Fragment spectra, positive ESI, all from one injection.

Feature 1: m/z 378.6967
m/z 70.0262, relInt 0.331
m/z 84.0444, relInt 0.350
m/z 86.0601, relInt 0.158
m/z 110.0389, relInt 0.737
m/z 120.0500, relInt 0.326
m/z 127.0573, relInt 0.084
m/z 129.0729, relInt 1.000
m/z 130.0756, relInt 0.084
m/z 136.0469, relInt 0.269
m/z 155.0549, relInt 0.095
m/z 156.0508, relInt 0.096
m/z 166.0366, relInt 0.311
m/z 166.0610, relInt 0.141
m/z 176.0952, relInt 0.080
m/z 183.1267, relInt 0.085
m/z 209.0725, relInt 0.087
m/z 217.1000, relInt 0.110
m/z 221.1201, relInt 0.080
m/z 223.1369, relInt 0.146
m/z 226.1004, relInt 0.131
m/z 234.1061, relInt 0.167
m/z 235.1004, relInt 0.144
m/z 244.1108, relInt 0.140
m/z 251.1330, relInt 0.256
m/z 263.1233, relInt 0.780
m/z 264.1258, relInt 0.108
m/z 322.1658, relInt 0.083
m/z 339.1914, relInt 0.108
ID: Small ions: 86.0601 C4H8NO+, 84.0444 C4H6NO+. Observed at 2.6 min.

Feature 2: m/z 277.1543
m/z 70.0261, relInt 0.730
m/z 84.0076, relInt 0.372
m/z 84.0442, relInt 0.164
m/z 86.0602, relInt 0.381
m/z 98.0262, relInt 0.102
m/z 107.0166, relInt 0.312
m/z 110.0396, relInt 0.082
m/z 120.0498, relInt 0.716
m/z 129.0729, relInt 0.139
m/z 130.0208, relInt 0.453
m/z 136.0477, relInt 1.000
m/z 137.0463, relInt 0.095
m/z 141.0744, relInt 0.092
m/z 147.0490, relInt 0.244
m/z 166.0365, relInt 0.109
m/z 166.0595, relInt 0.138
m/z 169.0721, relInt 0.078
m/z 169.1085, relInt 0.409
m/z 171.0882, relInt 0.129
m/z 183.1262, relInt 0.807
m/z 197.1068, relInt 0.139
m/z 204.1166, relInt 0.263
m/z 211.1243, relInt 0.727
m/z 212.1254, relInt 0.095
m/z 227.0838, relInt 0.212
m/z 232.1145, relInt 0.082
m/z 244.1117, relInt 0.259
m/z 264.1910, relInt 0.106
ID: Small ions: 169.1085 C7H13N4O+, 86.0602 C4H8NO+, 84.0442 C4H6NO+, 84.0076 C3H2NO2+. Observed at 2.6 min.

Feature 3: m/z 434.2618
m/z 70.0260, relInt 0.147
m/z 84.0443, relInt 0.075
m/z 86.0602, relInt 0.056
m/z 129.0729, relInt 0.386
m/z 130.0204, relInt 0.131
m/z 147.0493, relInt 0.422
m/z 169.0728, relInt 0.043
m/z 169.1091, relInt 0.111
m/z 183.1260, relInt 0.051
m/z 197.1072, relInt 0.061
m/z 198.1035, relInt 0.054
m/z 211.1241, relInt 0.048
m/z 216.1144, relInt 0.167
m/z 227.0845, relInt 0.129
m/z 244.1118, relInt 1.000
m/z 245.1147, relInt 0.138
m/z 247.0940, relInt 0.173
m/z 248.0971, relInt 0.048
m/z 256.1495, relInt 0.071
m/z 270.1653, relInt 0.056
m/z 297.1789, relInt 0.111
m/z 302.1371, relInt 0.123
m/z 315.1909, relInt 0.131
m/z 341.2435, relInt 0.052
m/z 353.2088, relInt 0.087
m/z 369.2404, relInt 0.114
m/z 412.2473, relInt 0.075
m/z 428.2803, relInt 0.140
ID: Small ions: 86.0602 C4H8NO+, 84.0443 C4H6NO+. Observed at 2.7 min.

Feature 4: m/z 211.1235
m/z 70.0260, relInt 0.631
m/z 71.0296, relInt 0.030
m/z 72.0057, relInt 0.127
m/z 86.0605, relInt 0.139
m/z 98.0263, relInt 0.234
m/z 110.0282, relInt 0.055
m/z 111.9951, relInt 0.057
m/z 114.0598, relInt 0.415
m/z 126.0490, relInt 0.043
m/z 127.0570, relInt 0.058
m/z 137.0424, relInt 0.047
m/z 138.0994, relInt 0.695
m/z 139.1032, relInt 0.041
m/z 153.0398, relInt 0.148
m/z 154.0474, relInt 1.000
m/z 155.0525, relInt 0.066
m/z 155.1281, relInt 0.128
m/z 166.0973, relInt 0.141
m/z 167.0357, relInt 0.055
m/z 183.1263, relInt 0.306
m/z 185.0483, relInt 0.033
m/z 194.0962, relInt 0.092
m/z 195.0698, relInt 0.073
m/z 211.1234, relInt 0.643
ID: Not annotated. Observed at 2.7 min.

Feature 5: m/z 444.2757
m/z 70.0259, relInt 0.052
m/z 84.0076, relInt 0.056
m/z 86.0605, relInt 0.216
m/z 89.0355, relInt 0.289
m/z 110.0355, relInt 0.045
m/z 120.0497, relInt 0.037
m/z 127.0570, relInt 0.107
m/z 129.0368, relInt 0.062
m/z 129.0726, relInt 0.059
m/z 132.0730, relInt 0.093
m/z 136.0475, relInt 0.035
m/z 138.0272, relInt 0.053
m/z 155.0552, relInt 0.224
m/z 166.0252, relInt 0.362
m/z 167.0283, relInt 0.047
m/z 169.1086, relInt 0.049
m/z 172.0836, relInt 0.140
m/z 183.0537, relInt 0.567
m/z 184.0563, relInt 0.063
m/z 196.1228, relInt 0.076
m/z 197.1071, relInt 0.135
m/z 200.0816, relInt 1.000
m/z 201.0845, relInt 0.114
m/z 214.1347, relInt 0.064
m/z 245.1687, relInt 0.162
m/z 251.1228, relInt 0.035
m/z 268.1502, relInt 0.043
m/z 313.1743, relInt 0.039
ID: Small ions: 86.0605 C4H8NO+, 84.0076 C3H2NO2+. Observed at 2.7 min.

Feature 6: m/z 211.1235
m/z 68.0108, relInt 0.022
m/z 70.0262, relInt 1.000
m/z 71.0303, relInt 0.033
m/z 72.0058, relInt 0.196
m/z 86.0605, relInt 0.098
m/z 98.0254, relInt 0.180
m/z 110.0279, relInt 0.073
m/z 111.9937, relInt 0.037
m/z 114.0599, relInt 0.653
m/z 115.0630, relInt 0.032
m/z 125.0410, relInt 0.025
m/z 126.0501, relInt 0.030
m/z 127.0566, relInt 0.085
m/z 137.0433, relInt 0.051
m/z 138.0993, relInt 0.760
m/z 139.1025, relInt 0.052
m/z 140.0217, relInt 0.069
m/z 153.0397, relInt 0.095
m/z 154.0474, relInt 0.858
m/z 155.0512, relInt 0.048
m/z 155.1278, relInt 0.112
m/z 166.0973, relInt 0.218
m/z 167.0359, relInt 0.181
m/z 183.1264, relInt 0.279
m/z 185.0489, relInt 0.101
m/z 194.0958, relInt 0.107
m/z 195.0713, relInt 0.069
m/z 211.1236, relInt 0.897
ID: Losses from the precursor: NH3 to 194.0958. Observed at 2.7 min.

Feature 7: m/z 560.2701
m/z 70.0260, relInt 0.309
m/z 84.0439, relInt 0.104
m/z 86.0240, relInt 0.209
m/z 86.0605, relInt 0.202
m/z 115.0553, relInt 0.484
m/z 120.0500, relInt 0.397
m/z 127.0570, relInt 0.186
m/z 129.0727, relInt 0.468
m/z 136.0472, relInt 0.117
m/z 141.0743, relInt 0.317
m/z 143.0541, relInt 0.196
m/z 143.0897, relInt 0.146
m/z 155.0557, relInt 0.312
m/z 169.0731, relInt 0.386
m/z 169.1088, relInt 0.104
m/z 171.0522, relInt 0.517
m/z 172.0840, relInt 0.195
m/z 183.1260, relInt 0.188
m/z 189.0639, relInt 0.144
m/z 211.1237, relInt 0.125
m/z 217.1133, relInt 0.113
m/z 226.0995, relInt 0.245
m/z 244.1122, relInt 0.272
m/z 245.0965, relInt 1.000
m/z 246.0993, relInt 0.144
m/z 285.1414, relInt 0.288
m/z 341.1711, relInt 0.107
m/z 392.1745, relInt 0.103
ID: Small ions: 169.1088 C7H13N4O+, 86.0605 C4H8NO+, 86.0240 C3H4NO2+, 84.0439 C4H6NO+. Observed at 2.7 min.

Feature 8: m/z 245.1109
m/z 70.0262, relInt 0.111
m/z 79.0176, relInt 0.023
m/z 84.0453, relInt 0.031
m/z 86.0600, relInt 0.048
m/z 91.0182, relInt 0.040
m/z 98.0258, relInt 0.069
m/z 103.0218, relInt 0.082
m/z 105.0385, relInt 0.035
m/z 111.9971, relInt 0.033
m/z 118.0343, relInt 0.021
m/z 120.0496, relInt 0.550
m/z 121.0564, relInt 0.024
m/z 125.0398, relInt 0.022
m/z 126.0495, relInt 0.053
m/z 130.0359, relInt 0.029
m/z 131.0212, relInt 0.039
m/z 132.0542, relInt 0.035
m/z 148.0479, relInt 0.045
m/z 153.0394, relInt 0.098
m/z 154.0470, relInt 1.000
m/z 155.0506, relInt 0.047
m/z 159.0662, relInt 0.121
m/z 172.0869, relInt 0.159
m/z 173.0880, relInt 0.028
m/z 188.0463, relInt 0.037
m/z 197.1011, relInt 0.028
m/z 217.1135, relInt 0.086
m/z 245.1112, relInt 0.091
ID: Losses from the precursor: C3H9NO2 to 154.0470. Observed at 2.9 min.

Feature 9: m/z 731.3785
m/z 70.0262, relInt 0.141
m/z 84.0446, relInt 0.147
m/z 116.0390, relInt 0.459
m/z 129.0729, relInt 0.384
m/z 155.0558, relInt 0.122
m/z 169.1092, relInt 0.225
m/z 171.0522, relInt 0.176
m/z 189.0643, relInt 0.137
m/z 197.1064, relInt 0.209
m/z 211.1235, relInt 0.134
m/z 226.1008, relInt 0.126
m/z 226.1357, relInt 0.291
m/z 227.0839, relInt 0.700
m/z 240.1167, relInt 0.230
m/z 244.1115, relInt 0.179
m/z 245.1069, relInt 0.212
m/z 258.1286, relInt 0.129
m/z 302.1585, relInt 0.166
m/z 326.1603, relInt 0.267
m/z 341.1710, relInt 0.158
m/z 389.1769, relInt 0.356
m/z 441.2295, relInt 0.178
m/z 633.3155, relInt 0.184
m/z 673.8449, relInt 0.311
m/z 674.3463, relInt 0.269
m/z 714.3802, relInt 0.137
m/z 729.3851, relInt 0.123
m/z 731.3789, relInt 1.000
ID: Small ions: 84.0446 C4H6NO+. Observed at 2.9 min.

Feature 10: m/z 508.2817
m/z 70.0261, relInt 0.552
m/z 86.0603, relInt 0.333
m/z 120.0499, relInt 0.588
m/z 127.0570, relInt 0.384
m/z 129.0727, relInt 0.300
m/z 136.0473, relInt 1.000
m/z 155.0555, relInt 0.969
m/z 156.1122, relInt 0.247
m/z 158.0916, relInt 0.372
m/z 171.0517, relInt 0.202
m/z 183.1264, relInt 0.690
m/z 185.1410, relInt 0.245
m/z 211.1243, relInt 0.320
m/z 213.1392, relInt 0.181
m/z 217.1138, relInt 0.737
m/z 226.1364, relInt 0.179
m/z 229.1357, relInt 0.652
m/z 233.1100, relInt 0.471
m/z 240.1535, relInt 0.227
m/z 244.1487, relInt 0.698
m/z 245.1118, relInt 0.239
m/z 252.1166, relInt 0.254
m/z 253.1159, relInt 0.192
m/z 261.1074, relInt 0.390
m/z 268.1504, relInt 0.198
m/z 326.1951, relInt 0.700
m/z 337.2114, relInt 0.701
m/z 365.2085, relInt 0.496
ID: Small ions: 86.0603 C4H8NO+. Observed at 3.0 min.

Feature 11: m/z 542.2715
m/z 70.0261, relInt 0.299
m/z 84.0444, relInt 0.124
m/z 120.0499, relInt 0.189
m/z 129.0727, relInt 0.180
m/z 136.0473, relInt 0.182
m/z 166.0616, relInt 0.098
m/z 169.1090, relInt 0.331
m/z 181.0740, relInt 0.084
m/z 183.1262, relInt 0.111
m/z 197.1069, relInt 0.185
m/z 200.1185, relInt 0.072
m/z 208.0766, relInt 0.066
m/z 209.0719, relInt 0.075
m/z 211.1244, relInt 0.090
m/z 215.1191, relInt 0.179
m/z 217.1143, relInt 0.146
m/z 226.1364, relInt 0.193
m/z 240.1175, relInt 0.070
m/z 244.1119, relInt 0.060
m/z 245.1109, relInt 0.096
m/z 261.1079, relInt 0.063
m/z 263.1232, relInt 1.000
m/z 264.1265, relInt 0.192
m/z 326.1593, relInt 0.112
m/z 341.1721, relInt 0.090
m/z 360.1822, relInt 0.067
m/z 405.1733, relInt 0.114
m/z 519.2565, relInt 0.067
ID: Small ions: 84.0444 C4H6NO+. Observed at 3.1 min.

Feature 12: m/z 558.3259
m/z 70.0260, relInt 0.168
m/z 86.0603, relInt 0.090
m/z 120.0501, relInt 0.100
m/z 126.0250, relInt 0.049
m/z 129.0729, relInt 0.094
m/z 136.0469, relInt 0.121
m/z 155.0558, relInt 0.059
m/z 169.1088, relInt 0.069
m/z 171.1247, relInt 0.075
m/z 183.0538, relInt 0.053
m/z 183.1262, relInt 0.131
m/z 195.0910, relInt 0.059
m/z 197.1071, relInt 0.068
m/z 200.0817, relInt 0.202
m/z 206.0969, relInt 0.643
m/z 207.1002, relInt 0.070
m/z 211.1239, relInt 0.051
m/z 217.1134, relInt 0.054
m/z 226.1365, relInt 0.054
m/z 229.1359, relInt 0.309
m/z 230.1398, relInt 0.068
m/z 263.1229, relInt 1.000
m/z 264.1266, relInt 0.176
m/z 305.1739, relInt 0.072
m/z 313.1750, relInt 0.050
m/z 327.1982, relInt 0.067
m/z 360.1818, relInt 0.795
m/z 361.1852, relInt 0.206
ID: Small ions: 169.1088 C7H13N4O+, 86.0603 C4H8NO+. Observed at 3.1 min.

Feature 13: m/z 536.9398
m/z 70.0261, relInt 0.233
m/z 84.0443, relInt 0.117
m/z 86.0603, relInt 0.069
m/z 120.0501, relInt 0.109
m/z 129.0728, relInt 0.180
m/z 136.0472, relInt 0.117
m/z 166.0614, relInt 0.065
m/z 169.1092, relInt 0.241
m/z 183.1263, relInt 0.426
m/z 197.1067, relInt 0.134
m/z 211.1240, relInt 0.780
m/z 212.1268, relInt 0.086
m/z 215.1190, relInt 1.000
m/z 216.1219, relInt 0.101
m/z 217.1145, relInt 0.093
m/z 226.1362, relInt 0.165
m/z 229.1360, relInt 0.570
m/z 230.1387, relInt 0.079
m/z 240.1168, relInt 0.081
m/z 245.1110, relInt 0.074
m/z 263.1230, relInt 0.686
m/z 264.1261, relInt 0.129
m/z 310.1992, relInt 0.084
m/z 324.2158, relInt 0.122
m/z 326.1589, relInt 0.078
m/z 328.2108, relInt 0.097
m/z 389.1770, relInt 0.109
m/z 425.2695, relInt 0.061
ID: Small ions: 86.0603 C4H8NO+, 84.0443 C4H6NO+. Observed at 3.2 min.

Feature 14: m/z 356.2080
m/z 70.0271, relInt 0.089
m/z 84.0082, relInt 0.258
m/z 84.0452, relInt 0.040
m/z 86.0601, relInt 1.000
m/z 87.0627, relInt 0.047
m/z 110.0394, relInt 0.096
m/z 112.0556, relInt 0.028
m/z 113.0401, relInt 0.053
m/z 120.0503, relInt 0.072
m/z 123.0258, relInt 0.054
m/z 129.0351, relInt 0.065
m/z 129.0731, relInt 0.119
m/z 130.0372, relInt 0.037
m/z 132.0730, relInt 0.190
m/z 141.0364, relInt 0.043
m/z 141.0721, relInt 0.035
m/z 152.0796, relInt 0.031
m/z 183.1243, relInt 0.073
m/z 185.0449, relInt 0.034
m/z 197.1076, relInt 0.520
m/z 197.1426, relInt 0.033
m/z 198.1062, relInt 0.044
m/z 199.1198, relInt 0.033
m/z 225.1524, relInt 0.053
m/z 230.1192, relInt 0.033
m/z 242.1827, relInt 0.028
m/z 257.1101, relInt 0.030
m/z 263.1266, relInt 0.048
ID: Small ions: 86.0601 C4H8NO+, 84.0082 C3H2NO2+. Observed at 3.2 min.

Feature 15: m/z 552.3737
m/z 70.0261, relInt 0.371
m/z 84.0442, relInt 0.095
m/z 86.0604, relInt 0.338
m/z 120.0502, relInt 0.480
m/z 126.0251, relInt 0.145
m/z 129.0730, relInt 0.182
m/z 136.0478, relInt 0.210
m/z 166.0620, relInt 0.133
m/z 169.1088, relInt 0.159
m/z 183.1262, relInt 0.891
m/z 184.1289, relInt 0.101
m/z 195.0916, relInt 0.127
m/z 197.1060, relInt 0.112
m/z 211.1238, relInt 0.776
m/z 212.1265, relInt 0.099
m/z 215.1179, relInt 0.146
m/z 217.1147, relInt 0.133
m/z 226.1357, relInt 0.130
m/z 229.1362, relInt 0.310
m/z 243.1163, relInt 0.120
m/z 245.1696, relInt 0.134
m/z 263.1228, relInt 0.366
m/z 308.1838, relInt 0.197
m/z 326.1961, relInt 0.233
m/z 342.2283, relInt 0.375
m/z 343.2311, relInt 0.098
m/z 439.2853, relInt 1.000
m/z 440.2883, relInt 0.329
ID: Small ions: 169.1088 C7H13N4O+, 86.0604 C4H8NO+, 84.0442 C4H6NO+. Observed at 3.3 min.

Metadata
Study organism: Skin microbe isolates
Mass spectrometer: impact HD
Study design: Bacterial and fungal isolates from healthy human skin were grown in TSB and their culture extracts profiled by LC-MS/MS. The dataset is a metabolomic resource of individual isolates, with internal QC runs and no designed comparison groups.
Material: culture extract of skin isolate
Extract: SPE HLB, 100% MeOH elution
Medium: TSB
Setting: human skin isolate
Data set: Human Skin Microbiome Isolates
MassIVE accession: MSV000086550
